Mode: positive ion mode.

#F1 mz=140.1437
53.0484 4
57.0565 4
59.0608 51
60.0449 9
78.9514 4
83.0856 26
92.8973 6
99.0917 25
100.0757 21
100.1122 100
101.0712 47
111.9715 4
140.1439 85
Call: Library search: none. No confident formula. Small ions: 100.1122 C6H14N+, 83.0856 C6H11+. tR 406 s.

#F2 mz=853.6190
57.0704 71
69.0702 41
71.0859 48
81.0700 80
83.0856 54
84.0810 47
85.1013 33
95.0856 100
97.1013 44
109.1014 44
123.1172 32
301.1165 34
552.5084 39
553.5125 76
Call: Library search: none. No confident formula. Small ions: 123.1172 C9H15+, 109.1014 C8H13+, 97.1013 C7H13+, 95.0856 C7H11+, 85.1013 C6H13+, 84.0810 C5H10N+, 83.0856 C6H11+, 81.0700 C6H9+, 71.0859 C5H11+, 69.0702 C5H9+, 57.0704 C4H9+. Often a marker: 84.0810 (lysine or pipecolate immonium); isomers are possible. tR 376 s.

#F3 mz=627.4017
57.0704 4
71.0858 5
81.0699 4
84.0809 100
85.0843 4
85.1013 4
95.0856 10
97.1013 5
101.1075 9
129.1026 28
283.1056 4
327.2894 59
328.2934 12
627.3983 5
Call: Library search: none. No confident formula. Small ions: 129.1026 C6H13N2O+, 101.1075 C5H13N2+, 97.1013 C7H13+, 95.0856 C7H11+, 84.0809 C5H10N+, 71.0858 C5H11+. Often a marker: 84.0809 (lysine or pipecolate immonium); isomers are possible. tR 379 s.

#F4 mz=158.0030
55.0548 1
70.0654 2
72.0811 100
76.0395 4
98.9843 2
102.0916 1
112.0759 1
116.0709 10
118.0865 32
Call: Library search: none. No confident formula. tR 494 s.

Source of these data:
Organism or sample type: Staphylococcus aureus
Mass spectrometer: Q Exactive
Preparation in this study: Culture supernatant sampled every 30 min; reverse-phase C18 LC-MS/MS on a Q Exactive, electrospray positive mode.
Study design: Exometabolomics of Staphylococcus aureus USA300 grown in two media, RPMI with 10% LB and cation-adjusted Mueller-Hinton broth.
Sample metadata: strain: USA300; material: culture supernatant; time: 30 min; method: C18 reverse phase, positive ESI, Q Exactive; medium: RPMI + 10% LB
Title: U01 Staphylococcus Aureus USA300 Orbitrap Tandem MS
Keywords: RPMI, CA-MHB, Exometabolomics
Repository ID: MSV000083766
